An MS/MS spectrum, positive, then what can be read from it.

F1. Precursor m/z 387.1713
Major (30-100%): 341.1271 [C22H17N2O2+ loss of C2H6O]	387.1717 [C24H23N2O3+ precursor]
Moderate (10-30%): 105.0439 [C6H5N2+]	341.1653 [C23H21N2O+ loss of CH2O2]	342.1288	355.1438 [C23H19N2O2+ loss of CH4O]	357.1591 [C23H21N2O2+ loss of CH2O]	359.1808	371.1758
Minor (0-10%): 93.0411	188.0276	242.0768	243.0850	271.0816	271.1172	327.1446	369.1552	385.1551
-> Best ion formula, uncertain: C24H23N2O3+. A better scan would help confirm this. Eluted at 0.9 min.

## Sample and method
Sample origin: Sarcophyton glaucum
Instrument: maXis
Run details: latitude and longitude as deposited: 7.70 N, 134.56 E; genotype: clade D; method: C18 reverse phase, ESI positive, maXis; material: soft coral tissue, dried; extract: dichloromethane-methanol (1:1)
Data set: Sarcophyton coral samples from Palau
